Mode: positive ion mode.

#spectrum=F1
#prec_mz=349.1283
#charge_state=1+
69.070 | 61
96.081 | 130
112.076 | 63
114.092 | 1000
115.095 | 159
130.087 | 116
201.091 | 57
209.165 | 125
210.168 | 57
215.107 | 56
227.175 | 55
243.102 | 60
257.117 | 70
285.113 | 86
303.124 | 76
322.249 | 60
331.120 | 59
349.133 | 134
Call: Tentative composition C18H21O7+. This scan alone may not settle the call. Some main peaks are unassigned, so the spectrum may be mixed. Observed at 3.5 min.

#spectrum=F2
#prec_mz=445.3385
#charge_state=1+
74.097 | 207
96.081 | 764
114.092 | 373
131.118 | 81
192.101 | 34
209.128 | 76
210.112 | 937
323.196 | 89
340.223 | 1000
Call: Small ions: 114.092 C6H12NO+, 96.081 C6H10N+, 74.097 C4H12N+. Observed at 3.4 min.

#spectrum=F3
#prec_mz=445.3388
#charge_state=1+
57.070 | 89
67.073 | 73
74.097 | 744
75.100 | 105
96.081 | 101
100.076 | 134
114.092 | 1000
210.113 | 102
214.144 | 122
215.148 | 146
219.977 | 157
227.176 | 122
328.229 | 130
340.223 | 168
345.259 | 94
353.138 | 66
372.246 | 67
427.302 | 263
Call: Small ions: 114.092 C6H12NO+, 100.076 C5H10NO+, 74.097 C4H12N+. Candidate ion formulas, none certain: C22H45N4O5+ (score 0.18, explains 52%). Observed at 3.5 min.

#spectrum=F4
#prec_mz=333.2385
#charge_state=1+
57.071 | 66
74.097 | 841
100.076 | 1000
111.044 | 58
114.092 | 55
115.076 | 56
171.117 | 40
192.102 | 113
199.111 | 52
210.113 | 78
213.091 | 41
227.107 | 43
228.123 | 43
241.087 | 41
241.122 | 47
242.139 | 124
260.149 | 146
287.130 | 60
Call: Main product ions: 260.149 C12H22NO5+, 100.076 C5H10NO+, 74.097 C4H12N+, 57.071 C4H9+. Tentative composition C16H33N2O5+. Observed at 3.4 min.

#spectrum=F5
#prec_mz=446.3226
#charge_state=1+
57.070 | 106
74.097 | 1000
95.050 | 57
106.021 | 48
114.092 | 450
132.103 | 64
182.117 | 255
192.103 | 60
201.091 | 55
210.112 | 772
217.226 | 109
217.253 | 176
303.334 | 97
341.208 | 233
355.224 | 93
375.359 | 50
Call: Ion C22H44N3O6+, likely [M+NH4]+ of C22H40N2O6; structure open. This scan alone may not settle the call. Observed at 3.7 min.
Candidates for C22H40N2O6 [M+NH4]+, with the chance of each: 12% CC(C)(C)OC(=O)CCCCC(=O)NCCCCCC(=O)NCCCCCC(=O)O (in silico); 88% not listed

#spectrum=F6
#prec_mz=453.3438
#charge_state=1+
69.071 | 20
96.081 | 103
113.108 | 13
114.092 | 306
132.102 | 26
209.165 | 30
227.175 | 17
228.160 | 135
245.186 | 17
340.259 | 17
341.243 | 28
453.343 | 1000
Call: Assigned ions: 228.160 C12H22NO3+, 209.165 C12H21N2O+, 132.102 C6H14NO2+, 114.092 C6H12NO+, 96.081 C6H10N+, 69.071 C5H9+. Likely O=C1CCCCCNC(=O)CCCCCNC(=O)CCCCCNC(=O)CCCCCN1 (C24H44N4O4, [M+H]+). Likely class: Lactams. Observed at 3.5 min.
Candidates for C24H44N4O4 [M+H]+, with the chance of each: 74% O=C1CCCCCNC(=O)CCCCCNC(=O)CCCCCNC(=O)CCCCCN1; 26% not listed

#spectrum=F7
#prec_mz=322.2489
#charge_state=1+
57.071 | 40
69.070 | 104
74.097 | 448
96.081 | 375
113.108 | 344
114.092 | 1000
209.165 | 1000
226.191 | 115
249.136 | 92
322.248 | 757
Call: Tentative composition C18H32N3O2+. This ion alone may not settle the call. Observed at 3.6 min.

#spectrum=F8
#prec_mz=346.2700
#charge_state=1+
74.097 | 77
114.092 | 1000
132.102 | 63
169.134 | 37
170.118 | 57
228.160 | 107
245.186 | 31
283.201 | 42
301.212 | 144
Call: Precursor loses C2H7N to 301.212. Fragment formulas: 228.160 C12H22NO3+, 114.092 C6H12NO+. Tentative composition C17H36N3O4+. Observed at 3.6 min.

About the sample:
Source given for the study: environmental samples
Mass spectrometer: Q Exactive HF
Preparation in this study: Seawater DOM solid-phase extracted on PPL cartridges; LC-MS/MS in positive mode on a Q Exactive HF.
Setting: incubation experiment E3
Extract: PPL solid-phase extraction
Method: LC-MS/MS positive mode, Q Exactive HF
Material: seawater dissolved organic matter
Title: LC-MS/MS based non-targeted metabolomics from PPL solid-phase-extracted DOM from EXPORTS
Tags: DOM, LC-MS/MS
MassIVE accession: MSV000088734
